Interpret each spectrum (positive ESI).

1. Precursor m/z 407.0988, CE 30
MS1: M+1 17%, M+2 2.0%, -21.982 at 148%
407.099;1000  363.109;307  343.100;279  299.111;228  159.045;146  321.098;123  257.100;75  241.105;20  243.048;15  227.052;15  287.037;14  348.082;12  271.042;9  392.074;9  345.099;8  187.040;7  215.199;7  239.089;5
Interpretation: C14H24NaO10S+; most likely C14H24O10S as [M+Na]+. No structure assigned. RT 7.7 min.
Fragment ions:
227.052 C8H12NaO6+
241.105 C10H18NaO5+
243.048 C8H12NaO7+
257.100 C10H18NaO6+
287.037 C9H12NaO9+
299.111 C12H20NaO7+
321.098 C11H22NaO7S+
343.100 C13H20NaO9+
363.109 C13H24NaO8S+
407.099 C14H24NaO10S+ (precursor)

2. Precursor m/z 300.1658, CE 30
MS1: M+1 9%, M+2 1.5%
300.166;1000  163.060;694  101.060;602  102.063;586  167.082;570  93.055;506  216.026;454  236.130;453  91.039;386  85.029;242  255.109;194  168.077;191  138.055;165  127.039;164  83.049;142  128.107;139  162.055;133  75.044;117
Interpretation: Ion formula probably C11H26NO8+. A better scan would help confirm this. RT 7.7 min.
Fragment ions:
75.044 C3H7O2+
83.049 C5H7O+
85.029 C4H5O2+
91.039 C3H7O3+
93.055 C3H9O3+
101.060 C5H9O2+
127.039 C6H7O3+
162.055 C9H8NO2+
163.060 C6H11O5+
300.166 C11H26NO8+ (precursor)

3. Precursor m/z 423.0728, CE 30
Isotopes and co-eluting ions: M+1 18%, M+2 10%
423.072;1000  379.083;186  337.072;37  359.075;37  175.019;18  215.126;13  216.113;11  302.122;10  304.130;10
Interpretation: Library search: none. Candidate ion formulas, none certain: C17H20NaO9S+ (score 0.57, explains 78%). Top candidate: [M+Na]+ of C17H20O9S. If C17H20NaO9S+: main product ions: 379.083 C16H20NaO7S+, 359.075 C16H16NaO8+, 337.072 C14H18NaO6S+, 175.019 C8H8NaOS+. Precursor loses CO2 to 379.083, C3H2O3 to 337.072. RT 7.7 min.

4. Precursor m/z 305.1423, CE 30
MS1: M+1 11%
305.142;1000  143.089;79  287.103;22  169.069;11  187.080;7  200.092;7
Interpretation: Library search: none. Candidate ion formulas, none certain: C14H25O5S+ (score 0.29, explains 55%). Precursor loses C6H10O5 to 143.089. RT 7.7 min.

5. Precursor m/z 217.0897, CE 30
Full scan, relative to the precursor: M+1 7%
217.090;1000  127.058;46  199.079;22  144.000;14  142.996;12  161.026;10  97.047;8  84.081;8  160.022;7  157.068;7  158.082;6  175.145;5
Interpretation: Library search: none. No formula scored well. Precursor loses H2O to 199.079, C2H4O2 to 157.068. RT 7.7 min.

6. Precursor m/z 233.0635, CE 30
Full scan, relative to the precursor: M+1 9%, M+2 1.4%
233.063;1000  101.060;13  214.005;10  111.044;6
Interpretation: C7H14NaO7+; most likely C7H14O7 as [M+Na]+. No structure assigned. This ion alone may not settle the call. RT 7.7 min.
Fragment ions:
101.060 C5H9O2+
111.044 C6H7O2+
233.063 C7H14NaO7+ (precursor)

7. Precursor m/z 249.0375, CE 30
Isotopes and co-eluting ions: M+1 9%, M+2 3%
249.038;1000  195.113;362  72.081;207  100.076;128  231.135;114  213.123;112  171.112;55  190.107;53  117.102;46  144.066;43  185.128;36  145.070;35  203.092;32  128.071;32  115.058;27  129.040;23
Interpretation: Composition C7H14KO7+; not identified further. This ion alone may not settle the call. RT 7.7 min.

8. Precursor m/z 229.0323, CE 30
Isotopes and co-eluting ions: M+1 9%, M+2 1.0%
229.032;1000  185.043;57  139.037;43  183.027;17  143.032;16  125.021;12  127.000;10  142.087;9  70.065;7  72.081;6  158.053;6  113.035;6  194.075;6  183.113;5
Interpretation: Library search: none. No formula scored well. Precursor loses CO2 to 185.043, CH2O2 to 183.027, C3H2O3 to 143.032. Small ions: 113.035 C4H5N2O2+. RT 7.8 min.

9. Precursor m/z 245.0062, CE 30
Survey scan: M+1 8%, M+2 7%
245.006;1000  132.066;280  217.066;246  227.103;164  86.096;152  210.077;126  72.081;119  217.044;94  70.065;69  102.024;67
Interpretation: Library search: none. No formula scored well. RT 7.8 min.

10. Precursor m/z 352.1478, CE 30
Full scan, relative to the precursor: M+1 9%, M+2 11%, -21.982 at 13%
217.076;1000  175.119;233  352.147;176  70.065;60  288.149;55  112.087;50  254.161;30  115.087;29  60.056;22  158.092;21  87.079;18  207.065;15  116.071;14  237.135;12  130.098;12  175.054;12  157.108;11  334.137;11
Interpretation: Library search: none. No formula scored well. Small ions: 70.065 C4H8N+. RT 7.8 min.

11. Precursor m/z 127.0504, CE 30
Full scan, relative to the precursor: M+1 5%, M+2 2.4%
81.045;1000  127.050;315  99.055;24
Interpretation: Likely 4-imidazoleacetic acid, O=C(O)Cc1cnc[nH]1 (C5H6N2O2, [M+H]+). RT 7.8 min.
Fragment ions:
81.045 C4H5N2+
127.050 C5H7N2O2+ (precursor)
Structure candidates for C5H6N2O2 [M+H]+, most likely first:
79% 4-imidazoleacetic acid, O=C(O)Cc1cnc[nH]1
21% other

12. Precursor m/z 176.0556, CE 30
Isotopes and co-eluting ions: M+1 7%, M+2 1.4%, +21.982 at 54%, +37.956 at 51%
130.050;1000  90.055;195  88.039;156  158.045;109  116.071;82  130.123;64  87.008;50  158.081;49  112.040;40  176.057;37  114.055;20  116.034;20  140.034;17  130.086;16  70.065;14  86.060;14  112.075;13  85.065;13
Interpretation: Tentatively Alanine, N-(carboxyacetyl)-, CC(NC(=O)CC(=O)O)C(=O)O (C6H9NO5, [M+H]+). RT 7.8 min.
Fragment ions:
87.008 C3H3O3+
88.039 C3H6NO2+
90.055 C3H8NO2+
112.040 C5H6NO2+
130.050 C5H8NO3+
158.045 C6H8NO4+
176.057 C6H10NO5+ (precursor)
Structure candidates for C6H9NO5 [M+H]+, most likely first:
64% Alanine, N-(carboxyacetyl)-, CC(NC(=O)CC(=O)O)C(=O)O
5% 3-hydroxy-2-(2-oxopropanoylamino)propanoic acid, CC(=O)C(=O)NC(CO)C(=O)O
31% other

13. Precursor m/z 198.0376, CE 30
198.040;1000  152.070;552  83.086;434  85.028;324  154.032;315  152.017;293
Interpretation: Composition C6H9NNaO5+; not identified further. This ion alone may not settle the call. The spectrum may be mixed. RT 7.8 min.

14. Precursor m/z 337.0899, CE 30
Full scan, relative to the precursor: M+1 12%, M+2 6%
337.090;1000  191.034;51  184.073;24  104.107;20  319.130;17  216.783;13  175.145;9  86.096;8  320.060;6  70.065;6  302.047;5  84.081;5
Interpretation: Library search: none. No formula scored well. Small ions: 104.107 C5H14NO+, 86.096 C5H12N+, 84.081 C5H10N+, 70.065 C4H8N+. Commonly read as 104.107 (choline), though other structures fit. RT 7.8 min.

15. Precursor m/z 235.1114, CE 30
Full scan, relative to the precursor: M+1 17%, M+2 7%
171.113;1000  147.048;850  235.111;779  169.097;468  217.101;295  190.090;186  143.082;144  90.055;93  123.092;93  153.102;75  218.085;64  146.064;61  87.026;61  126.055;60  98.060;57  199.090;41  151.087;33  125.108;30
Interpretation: C9H19N2O3S+; most likely C9H18N2O3S as [M+H]+. No structure assigned. RT 7.8 min.
Fragment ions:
87.026 C4H7S+
90.055 C3H8NO2+
98.060 C5H8NO+
123.092 C7H11N2+
126.055 C6H8NO2+
143.082 C6H11N2O2+
146.064 C6H12NOS+
147.048 C6H11O2S+
153.102 C8H13N2O+
169.097 C8H13N2O2+
171.113 C8H15N2O2+
190.090 C8H16NO2S+
199.090 C9H15N2OS+
217.101 C9H17N2O2S+
218.085 C9H16NO3S+
235.111 C9H19N2O3S+ (precursor)

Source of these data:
Sample origin: Arabidopsis thaliana
Mass spectrometer: Thermo Q Exactive HF hybrid Orbitrap
Method: HILIC amide, positive mode
Material: plant tissue
Dataset: Arabidopsis Nit1 knockout metabolomics
Repository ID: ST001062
